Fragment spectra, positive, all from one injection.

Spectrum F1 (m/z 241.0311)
Mz 151.984 Int 100 C3H6NO2S2+ (C3H7NO2 lost)
Mz 120.012 Int 86 C3H6NO2S+ (C3H7NO2S lost)
Mz 122.027 Int 43 C3H8NO2S+ (C3H5NO2S lost)
Mz 84.081 Int 42 C5H10N+ (CH3NO4S2 lost)
Mz 74.024 Int 38 C2H4NO2+ (C4H9NO2S2 lost)
Mz 86.096 Int 32 C5H12N+ (CHNO4S2 lost)
Mz 110.071 Int 32
Mz 129.102 Int 29 C6H13N2O+ (O3S2 lost)
Mz 241.031 Int 28 precursor
Mz 70.065 Int 28 C4H8N+ (C2H5NO4S2 lost)
Mz 72.081 Int 24 C4H10N+ (C2H3NO4S2 lost)
Mz 142.948 Int 17
Mz 74.006 Int 15 C2H4NS+ (C4H9NO4S lost)
Mz 153.999 Int 9 C3H8NO2S2+ (C3H5NO2 lost)
Mz 84.044 Int 9 C4H6NO+ (C2H7NO3S2 lost)
Mz 126.066 Int 9
Mz 177.999 Int 7 C5H8NO2S2+ (CH5NO2 lost)
Mz 195.026 Int 7 C5H11N2O2S2+ (CH2O2 lost)
Mz 120.081 Int 7
Mz 155.082 Int 7
Mz 156.077 Int 6
Mz 78.967 Int 5 CH3S2+ (C5H10N2O4 lost)
Mz 136.076 Int 5
Mz 112.087 Int 5
Mz 153.979 Int 4
Mz 130.087 Int 4 C6H12NO2+ (HNO2S2 lost)
Mz 60.056 Int 4
Mz 152.968 Int 4
Annotation?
Likely Cystine, NC(CSSCC(N)C(=O)O)C(=O)O (C6H12N2O4S2, [M+H]+). Class: Carboxylic acids and derivatives. (p = 0.71). Eluted at 0.3 min.
Possible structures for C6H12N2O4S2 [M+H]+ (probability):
  Cystine, NC(CSSCC(N)C(=O)O)C(=O)O, p=71%
  NC(CSSCC(N)C(=O)O)OC=O, p=4%
  other, p=25%

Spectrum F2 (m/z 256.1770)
Mz 70.065 Int 100 C4H8N+ (C7H14N4O2 lost)
Mz 86.097 Int 74 C5H12N+ (C6H10N4O2 lost)
Mz 72.081 Int 69 C4H10N+ (C7H12N4O2 lost)
Mz 256.177 Int 46 precursor
Mz 197.129 Int 38 C10H17N2O2+ (CH5N3 lost)
Mz 129.102 Int 36 C6H13N2O+ (C5H9N3O lost)
Mz 84.081 Int 34 C5H10N+ (C6H12N4O2 lost)
Mz 110.071 Int 23 C5H8N3+ (C6H14N2O2 lost)
Mz 173.092 Int 18
Mz 169.134 Int 11 C9H17N2O+ (C2H5N3O lost)
Mz 104.107 Int 10 C5H14NO+ (C6H8N4O lost)
Mz 84.045 Int 9 C4H6NO+ (C7H16N4O lost)
Mz 112.087 Int 8 C5H10N3+ (C6H12N2O2 lost)
Mz 175.119 Int 8 C6H15N4O2+ (C5H7N lost)
Mz 55.055 Int 7 C4H7+
Mz 120.081 Int 7 C8H10N+ (C3H12N4O2 lost)
Mz 239.150 Int 7 C11H19N4O2+ (NH3 lost)
Mz 141.103 Int 6 C7H13N2O+ (C4H9N3O lost)
Mz 69.070 Int 6 C5H9+ (C6H13N5O2 lost)
Mz 60.056 Int 5
Mz 156.077 Int 5 C6H10N3O2+ (C5H12N2 lost)
Mz 116.071 Int 4 C5H10NO2+ (C6H12N4 lost)
Mz 157.109 Int 4 C6H13N4O+ (C5H9NO lost)
Mz 198.133 Int 4
Mz 98.060 Int 4 C5H8NO+ (C6H14N4O lost)
Mz 71.069 Int 4
Mz 136.076 Int 4
Mz 87.100 Int 4
Identity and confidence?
C11H22N5O2+; most likely C11H21N5O2 as [M+H]+. No structure assigned. This scan alone may not settle the call. (p = 0.82). Eluted at 0.5 min.
Possible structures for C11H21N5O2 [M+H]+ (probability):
  CC(C)C1NC(=O)C(CCCNC(=N)N)NC1=O (in silico), p=12%
  CC1CC(C(N)=O)NC(=O)C1CCCN=C(N)N, p=3%
  CC1CC(NC(=O)CCCCN=C(N)N)C(=O)N1, p=3%
  other, p=82%

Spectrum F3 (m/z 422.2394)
Mz 129.102 Int 100 C6H13N2O+
Mz 84.081 Int 99 C5H10N+
Mz 86.097 Int 22 C5H12N+
Mz 422.240 Int 19 precursor
Mz 70.065 Int 19 C4H8N+
Mz 147.077 Int 16 C5H11N2O3+
Mz 136.076 Int 13 C8H10NO+
Mz 276.167 Int 10 C10H22N5O4+ (C10H10O lost)
Mz 72.081 Int 9 C4H10N+
Mz 110.071 Int 7 C5H8N3+
Mz 101.107 Int 7 C5H13N2+
Mz 130.050 Int 7 C5H8NO3+
Mz 120.081 Int 6 C8H10N+
Mz 84.044 Int 6 C4H6NO+
Mz 166.086 Int 6 C9H12NO2+
Mz 200.140 Int 6 C9H18N3O2+
Mz 85.084 Int 6
Mz 74.060 Int 6 C3H8NO+
Mz 155.118 Int 6 C8H15N2O+
Mz 130.106 Int 5
Mz 182.129 Int 4
Mz 115.087 Int 4
Mz 249.160 Int 3
Mz 112.051 Int 3
Mz 141.102 Int 3
Mz 241.129 Int 3
Mz 183.113 Int 3
Mz 146.060 Int 3
What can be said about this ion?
C20H32N5O5+; most likely C20H31N5O5 as [M+H]+. No structure assigned. (p = 0.81). Eluted at 0.6 min.

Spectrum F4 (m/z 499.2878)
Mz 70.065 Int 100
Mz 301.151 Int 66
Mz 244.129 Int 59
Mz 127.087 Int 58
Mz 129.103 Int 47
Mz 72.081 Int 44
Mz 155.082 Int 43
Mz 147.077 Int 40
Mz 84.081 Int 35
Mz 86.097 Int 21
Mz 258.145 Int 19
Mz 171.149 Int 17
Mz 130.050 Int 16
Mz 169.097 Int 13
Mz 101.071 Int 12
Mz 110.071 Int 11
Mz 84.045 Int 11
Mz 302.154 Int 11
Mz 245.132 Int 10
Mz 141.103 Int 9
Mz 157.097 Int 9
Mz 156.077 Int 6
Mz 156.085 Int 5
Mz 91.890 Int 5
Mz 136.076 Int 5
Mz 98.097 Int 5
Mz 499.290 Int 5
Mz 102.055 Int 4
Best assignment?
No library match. Ranked ion formulas (unconfirmed): C22H39N6O7+ 0.13. Low-mass fragments fit 157.097 C7H13N2O2+, 156.077 C6H10N3O2+, 155.082 C7H11N2O2+, 147.077 C5H11N2O3+, 141.103 C7H13N2O+, 130.050 C5H8NO3+, 129.103 C6H13N2O+, 127.087 C6H11N2O+, 110.071 C5H8N3+, 101.071 C4H9N2O+, 86.097 C5H12N+, 84.081 C5H10N+, 84.045 C4H6NO+, 72.081 C4H10N+, 70.065 C4H8N+. Commonly read as 86.097 (leucine or isoleucine immonium), 84.081 (lysine or pipecolate immonium), 70.065 (proline immonium), though other structures fit. Eluted at 0.7 min.

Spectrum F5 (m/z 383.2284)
Mz 70.065 Int 100 C4H8N+
Mz 86.097 Int 50 C5H12N+
Mz 213.124 Int 46 C10H17N2O3+ (C8H14N2O2 lost)
Mz 195.077 Int 44 C9H11N2O3+ (C9H20N2O2 lost)
Mz 169.134 Int 36 C9H17N2O+
Mz 129.103 Int 29 C6H13N2O+
Mz 84.081 Int 28 C5H10N+
Mz 72.081 Int 26 C4H10N+
Mz 272.135 Int 24
Mz 181.097 Int 23 C9H13N2O2+
Mz 110.071 Int 18 C5H8N3+
Mz 197.129 Int 17 C10H17N2O2+ (C8H14N2O3 lost)
Mz 383.229 Int 17 precursor
Mz 120.081 Int 13 C8H10N+
Mz 173.092 Int 12 C7H13N2O3+
Mz 153.103 Int 12 C8H13N2O+
Mz 84.045 Int 12 C4H6NO+
Mz 116.071 Int 11 C5H10NO2+
Mz 153.066 Int 10 C7H9N2O2+
Mz 136.076 Int 9 C8H10NO+
Mz 96.081 Int 9 C6H10N+
Mz 132.102 Int 8 C6H14NO2+
Mz 74.060 Int 7 C3H8NO+
Mz 125.071 Int 7 C6H9N2O+
Mz 322.187 Int 6
Mz 71.069 Int 6
Mz 326.171 Int 6 C15H24N3O5+ (C3H7N lost)
Mz 112.087 Int 5 C5H10N3+
Annotation?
Ion formula probably C18H31N4O5+. (p = 0.61). Eluted at 1.1 min.
Possible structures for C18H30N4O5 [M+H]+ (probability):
  Ala-Val-Pro-Pro, CC(N)C(=O)NC(C(=O)N1CCCC1C(=O)N1CCCC1C(=O)O)C(C)C, p=14%
  CC(NC(=O)C(N)C(C)C)C(=O)N1CCCC1C(=O)N1CCCC1C(=O)O (in silico), p=5%
  other, p=81%

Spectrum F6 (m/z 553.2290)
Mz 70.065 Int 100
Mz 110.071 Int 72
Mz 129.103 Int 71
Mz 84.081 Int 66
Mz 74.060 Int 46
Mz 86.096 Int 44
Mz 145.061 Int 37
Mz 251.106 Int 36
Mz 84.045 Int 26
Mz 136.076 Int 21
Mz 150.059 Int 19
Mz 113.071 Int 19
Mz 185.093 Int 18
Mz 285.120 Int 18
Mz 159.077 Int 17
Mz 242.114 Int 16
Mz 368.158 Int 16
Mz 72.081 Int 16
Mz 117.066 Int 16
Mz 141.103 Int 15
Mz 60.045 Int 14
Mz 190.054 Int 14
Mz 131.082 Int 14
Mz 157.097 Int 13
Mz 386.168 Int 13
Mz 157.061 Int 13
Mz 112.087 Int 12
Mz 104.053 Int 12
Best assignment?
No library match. No confident formula. Low-mass fragments fit 159.077 C6H11N2O3+, 157.097 C7H13N2O2+, 157.061 C6H9N2O3+, 145.061 C5H9N2O3+, 141.103 C7H13N2O+, 136.076 C8H10NO+, 131.082 C5H11N2O2+, 129.103 C6H13N2O+, 117.066 C4H9N2O2+, 113.071 C5H9N2O+, 110.071 C5H8N3+, 86.096 C5H12N+, 84.081 C5H10N+, 84.045 C4H6NO+, 74.060 C3H8NO+, 72.081 C4H10N+, 70.065 C4H8N+, 60.045 C2H6NO+. Commonly read as 136.076 (tyrosine immonium), 110.071 (histidine immonium), 86.096 (leucine or isoleucine immonium), though other structures fit. Eluted at 0.5 min.

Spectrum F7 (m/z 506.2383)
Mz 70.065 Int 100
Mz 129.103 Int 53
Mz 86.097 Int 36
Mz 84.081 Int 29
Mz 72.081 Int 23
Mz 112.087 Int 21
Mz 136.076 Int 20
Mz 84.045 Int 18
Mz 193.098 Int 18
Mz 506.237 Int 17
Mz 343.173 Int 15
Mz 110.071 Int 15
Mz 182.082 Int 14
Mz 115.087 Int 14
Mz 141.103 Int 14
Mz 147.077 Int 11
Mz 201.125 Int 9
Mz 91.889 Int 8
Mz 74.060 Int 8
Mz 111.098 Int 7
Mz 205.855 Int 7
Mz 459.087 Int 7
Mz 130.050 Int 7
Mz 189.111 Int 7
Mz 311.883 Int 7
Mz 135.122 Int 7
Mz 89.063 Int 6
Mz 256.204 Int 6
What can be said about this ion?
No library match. No confident formula. Low-mass fragments fit 147.077 C5H11N2O3+, 141.103 C7H13N2O+, 136.076 C8H10NO+, 130.050 C5H8NO3+, 129.103 C6H13N2O+, 115.087 C5H11N2O+, 112.087 C5H10N3+, 110.071 C5H8N3+, 86.097 C5H12N+, 84.081 C5H10N+, 84.045 C4H6NO+, 74.060 C3H8NO+, 72.081 C4H10N+, 70.065 C4H8N+. Commonly read as 136.076 (tyrosine immonium), 110.071 (histidine immonium), 86.097 (leucine or isoleucine immonium), though other structures fit. Eluted at 0.8 min.

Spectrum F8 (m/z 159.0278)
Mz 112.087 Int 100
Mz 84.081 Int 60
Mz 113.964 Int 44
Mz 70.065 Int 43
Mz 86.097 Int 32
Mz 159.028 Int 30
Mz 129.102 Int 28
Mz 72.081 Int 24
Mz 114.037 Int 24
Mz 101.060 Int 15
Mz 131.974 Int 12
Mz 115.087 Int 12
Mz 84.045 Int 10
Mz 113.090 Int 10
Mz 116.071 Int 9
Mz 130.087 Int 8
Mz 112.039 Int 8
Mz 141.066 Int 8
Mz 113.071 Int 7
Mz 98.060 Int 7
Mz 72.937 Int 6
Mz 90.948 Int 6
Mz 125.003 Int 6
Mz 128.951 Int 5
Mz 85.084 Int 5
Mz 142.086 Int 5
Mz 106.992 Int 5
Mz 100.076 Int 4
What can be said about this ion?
Ion formula C5H4N4NaO+; adduct and structure open. This ion alone may not settle the call. Much of the strong signal is not assigned to this ion. Eluted at 0.3 min.

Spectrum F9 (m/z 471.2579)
Mz 70.065 Int 100 C4H8N+
Mz 72.081 Int 67 C4H10N+
Mz 129.103 Int 50 C6H13N2O+
Mz 86.097 Int 43 C5H12N+
Mz 84.081 Int 34 C5H10N+
Mz 143.118 Int 21 C7H15N2O+
Mz 155.081 Int 18 C7H11N2O2+
Mz 169.134 Int 17 C9H17N2O+
Mz 197.129 Int 15 C10H17N2O2+
Mz 187.109 Int 14 C8H15N2O3+
Mz 110.072 Int 13 C5H8N3+
Mz 226.119 Int 12 C10H16N3O3+
Mz 127.087 Int 11 C6H11N2O+
Mz 102.055 Int 10 C4H8NO2+
Mz 115.087 Int 10 C5H11N2O+
Mz 169.098 Int 9 C8H13N2O2+
Mz 116.071 Int 9 C5H10NO2+
Mz 136.076 Int 7 C8H10NO+
Mz 87.055 Int 7 C3H7N2O+
Mz 189.087 Int 7 C7H13N2O4+
Mz 212.104 Int 7 C9H14N3O3+
Mz 171.076 Int 7 C7H11N2O3+
Mz 315.166 Int 7 C13H23N4O5+ (C7H12N2O2 lost)
Mz 130.050 Int 6 C5H8NO3+
Mz 84.045 Int 6 C4H6NO+
Mz 56.050 Int 6 C3H6N+
Mz 55.055 Int 6 C4H7+
Mz 112.087 Int 6 C5H10N3+
Identity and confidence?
C20H35N6O7+; most likely C20H34N6O7 as [M+H]+. No structure assigned. This scan alone may not settle the call. (p = 0.77). Eluted at 0.9 min.

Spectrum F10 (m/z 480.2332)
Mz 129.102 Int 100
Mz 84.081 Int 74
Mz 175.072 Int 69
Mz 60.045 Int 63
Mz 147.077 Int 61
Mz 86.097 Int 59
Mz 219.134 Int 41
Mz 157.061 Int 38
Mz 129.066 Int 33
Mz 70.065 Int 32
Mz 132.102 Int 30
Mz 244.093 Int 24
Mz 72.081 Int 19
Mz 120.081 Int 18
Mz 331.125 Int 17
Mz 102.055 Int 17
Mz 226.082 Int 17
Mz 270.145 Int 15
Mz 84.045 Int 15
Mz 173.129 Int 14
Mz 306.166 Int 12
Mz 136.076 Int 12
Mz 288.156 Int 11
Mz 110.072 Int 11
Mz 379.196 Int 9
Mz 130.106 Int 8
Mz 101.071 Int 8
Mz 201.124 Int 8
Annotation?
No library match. No confident formula. Low-mass fragments fit 157.061 C6H9N2O3+, 147.077 C5H11N2O3+, 136.076 C8H10NO+, 132.102 C6H14NO2+, 129.102 C6H13N2O+, 129.066 C5H9N2O2+, 120.081 C8H10N+, 102.055 C4H8NO2+, 101.071 C4H9N2O+, 86.097 C5H12N+, 84.081 C5H10N+, 84.045 C4H6NO+, 72.081 C4H10N+, 70.065 C4H8N+, 60.045 C2H6NO+. Commonly read as 120.081 (phenylalanine immonium), 86.097 (leucine or isoleucine immonium), 84.081 (lysine or pipecolate immonium), though other structures fit. Eluted at 0.7 min.

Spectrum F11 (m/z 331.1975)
Mz 86.097 Int 100 C5H12N+
Mz 72.081 Int 56 C4H10N+
Mz 189.124 Int 54 C8H17N2O3+ (C6H10N2O2 lost)
Mz 115.087 Int 47 C5H11N2O+
Mz 84.081 Int 36 C5H10N+
Mz 143.082 Int 35 C6H11N2O2+ (C8H16N2O3 lost)
Mz 187.108 Int 32 C8H15N2O3+ (C6H12N2O2 lost)
Mz 143.118 Int 31 C7H15N2O+ (C7H12N2O4 lost)
Mz 132.102 Int 31 C6H14NO2+ (C8H13N3O3 lost)
Mz 173.092 Int 26 C7H13N2O3+ (C7H14N2O2 lost)
Mz 70.065 Int 25 C4H8N+
Mz 129.103 Int 24 C6H13N2O+
Mz 201.088 Int 15 C8H13N2O4+ (C6H14N2O lost)
Mz 102.055 Int 14 C4H8NO2+
Mz 120.081 Int 11 C8H10N+
Mz 110.071 Int 11 C5H8N3+
Mz 215.103 Int 10 C9H15N2O4+ (C5H12N2O lost)
Mz 155.082 Int 8 C7H11N2O2+ (C7H16N2O3 lost)
Mz 87.100 Int 8
Mz 56.050 Int 7 C3H6N+
Mz 270.145 Int 7 C12H20N3O4+ (C2H7NO lost)
Mz 74.060 Int 7 C3H8NO+
Mz 159.092 Int 7 C10H11N2+ (C4H16N2O5 lost)
Mz 200.104 Int 7 C8H14N3O3+ (C6H13NO2 lost)
Mz 84.044 Int 7 C4H6NO+
Mz 136.076 Int 5 C8H10NO+ (C6H17N3O4 lost)
Mz 233.113 Int 5 C9H17N2O5+ (C5H10N2 lost)
Mz 170.060 Int 5 C11H8NO+ (C3H19N3O4 lost)
What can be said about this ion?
C14H27N4O5+; most likely C14H26N4O5 as [M+H]+. No structure assigned. This scan alone may not settle the call. (p = 0.91). Eluted at 1.2 min.
Possible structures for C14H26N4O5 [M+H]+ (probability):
  Ala-Gln-Ile, CCC(C)C(NC(=O)C(CCC(N)=O)NC(=O)C(C)N)C(=O)O, p=6%
  Ala-Gln-Leu, CC(C)CC(NC(=O)C(CCC(N)=O)NC(=O)C(C)N)C(=O)O, p=4%
  other, p=90%

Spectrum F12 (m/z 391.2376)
Mz 149.023 Int 100 C8H5O3+
Mz 129.102 Int 83 C6H13N2O+
Mz 84.081 Int 24 C5H10N+
Mz 86.097 Int 22 C5H12N+
Mz 70.065 Int 12 C4H8N+
Mz 71.086 Int 12 C5H11+
Mz 57.070 Int 10 C4H9+
Mz 72.081 Int 9 C4H10N+
Mz 242.186 Int 7 C12H24N3O2+ (C5H11NO2S lost)
Mz 167.034 Int 7 C8H7O4+
Mz 150.027 Int 7
Mz 130.106 Int 6
Mz 110.072 Int 5 C5H8N3+
Mz 391.237 Int 5 precursor
Mz 309.181 Int 4
Mz 120.081 Int 4
Mz 278.154 Int 4
Mz 84.044 Int 4
Mz 116.071 Int 3
Mz 143.118 Int 3
Mz 74.060 Int 3
Mz 189.088 Int 3
Mz 173.129 Int 2
Mz 136.076 Int 2
Mz 339.192 Int 2
Mz 130.050 Int 2
Mz 355.186 Int 2
Mz 102.055 Int 2
Which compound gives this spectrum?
[M+H]+ of C17H34N4O4S; a weak lead is Leu-Lys-Met, CSCCC(NC(=O)C(CCCCN)NC(=O)C(N)CC(C)C)C(=O)O or something close to it. Class: Polypeptides. (p = 0.51). Eluted at 1.1 min.

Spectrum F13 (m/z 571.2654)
Mz 110.071 Int 100 C5H8N3+
Mz 155.093 Int 44 C6H11N4O+
Mz 249.098 Int 24
Mz 266.125 Int 21
Mz 72.081 Int 18 C4H10N+
Mz 70.065 Int 14 C4H8N+
Mz 242.186 Int 12 C12H24N3O2+
Mz 150.059 Int 11 C5H12NO2S+
Mz 129.102 Int 8 C6H13N2O+
Mz 248.114 Int 8
Mz 285.156 Int 8 C12H21N4O4+
Mz 221.103 Int 7
Mz 225.160 Int 7
Mz 84.081 Int 7 C5H10N+
Mz 186.088 Int 6 C7H12N3O3+
Mz 86.097 Int 6 C5H12N+
Mz 288.109 Int 5
Mz 152.057 Int 5 C5H6N5O+
Mz 168.077 Int 5 C7H10N3O2+
Mz 101.071 Int 5 C4H9N2O+
Mz 111.075 Int 4
Mz 268.129 Int 4
Mz 84.044 Int 4
Mz 422.217 Int 4
Mz 123.055 Int 3
Mz 104.053 Int 3
Mz 83.061 Int 3
Mz 571.267 Int 3 precursor
What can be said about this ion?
[M+H]+ of C23H38N8O7S; a weak lead is CSCCC(NC(=O)C(NC(=O)CNC(=O)C(CCC(N)=O)NC(=O)C(N)Cc1cnc[nH]1)C(C)C)C(=O)O or something close to it. Class: Polypeptides. (p = 0.61). Eluted at 0.6 min.
Possible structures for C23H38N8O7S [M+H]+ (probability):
  CSCCC(NC(=O)C(NC(=O)CNC(=O)C(CCC(N)=O)NC(=O)C(N)Cc1cnc[nH]1)C(C)C)C(=O)O, p=61%
  other, p=39%

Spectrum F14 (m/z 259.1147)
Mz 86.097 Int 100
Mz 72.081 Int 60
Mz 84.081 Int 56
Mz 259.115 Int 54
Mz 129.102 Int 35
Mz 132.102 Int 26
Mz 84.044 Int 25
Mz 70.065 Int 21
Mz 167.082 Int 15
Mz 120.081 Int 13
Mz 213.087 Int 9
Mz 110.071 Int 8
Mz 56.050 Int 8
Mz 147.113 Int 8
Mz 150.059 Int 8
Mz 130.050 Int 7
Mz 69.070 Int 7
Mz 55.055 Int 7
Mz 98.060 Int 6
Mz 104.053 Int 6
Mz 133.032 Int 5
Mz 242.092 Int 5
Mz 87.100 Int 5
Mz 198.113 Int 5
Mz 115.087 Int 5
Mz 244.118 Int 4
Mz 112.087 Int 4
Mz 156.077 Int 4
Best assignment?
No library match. No confident formula. Low-mass fragments fit 98.060 C5H8NO+, 86.097 C5H12N+, 84.081 C5H10N+, 84.044 C4H6NO+, 69.070 C5H9+, 56.050 C3H6N+, 55.055 C4H7+. Commonly read as 86.097 (leucine or isoleucine immonium), 84.081 (lysine or pipecolate immonium), 84.044 (glutamate or glutamine fragment), though other structures fit. Eluted at 1.1 min.

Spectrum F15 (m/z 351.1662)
Mz 166.086 Int 100 C9H12NO2+ (C7H11N3O3 lost)
Mz 120.081 Int 99 C8H10N+
Mz 86.097 Int 67 C5H12N+
Mz 70.065 Int 58 C4H8N+
Mz 223.108 Int 54 C11H15N2O3+ (C5H8N2O2 lost)
Mz 72.081 Int 49 C4H10N+
Mz 177.103 Int 37 C10H13N2O+ (C6H10N2O4 lost)
Mz 84.081 Int 36 C5H10N+
Mz 129.066 Int 35 C5H9N2O2+
Mz 129.103 Int 27 C6H13N2O+
Mz 186.088 Int 23 C7H12N3O3+ (C9H11NO2 lost)
Mz 136.076 Int 23 C8H10NO+
Mz 141.066 Int 16 C6H9N2O2+
Mz 101.071 Int 15 C4H9N2O+
Mz 280.129 Int 11 C13H18N3O4+ (C3H5NO lost)
Mz 110.071 Int 11 C5H8N3+
Mz 84.045 Int 11 C4H6NO+
Mz 167.090 Int 10
Mz 143.118 Int 9 C7H15N2O+
Mz 87.055 Int 8 C3H7N2O+
Mz 121.084 Int 8
Mz 224.111 Int 8
Mz 74.060 Int 7 C3H8NO+
Mz 235.108 Int 7 C12H15N2O3+ (C4H8N2O2 lost)
Mz 290.114 Int 6 C14H16N3O4+ (C2H7NO lost)
Mz 182.081 Int 6 C9H12NO3+ (C7H11N3O2 lost)
Mz 281.133 Int 5
Mz 102.055 Int 5 C4H8NO2+
Annotation?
C16H23N4O5+; most likely C16H22N4O5 as [M+H]+. No structure assigned. (p = 0.73). Eluted at 1.3 min.
Possible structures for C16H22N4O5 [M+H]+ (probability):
  CC(N)C(=O)NCC(=O)NCC(=O)NC(Cc1ccccc1)C(=O)O (in silico), p=21%
  other, p=79%

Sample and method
Organism: Bacteroides salanitronis
Acquired on: Q Exactive
Preparation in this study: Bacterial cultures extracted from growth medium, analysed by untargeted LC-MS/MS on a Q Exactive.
Run details: treatment: no bile acids (control); strain: G000190575 | Phocaeicola salanitronis DSM 18170; material: bacterial culture; time: 72 h
Project: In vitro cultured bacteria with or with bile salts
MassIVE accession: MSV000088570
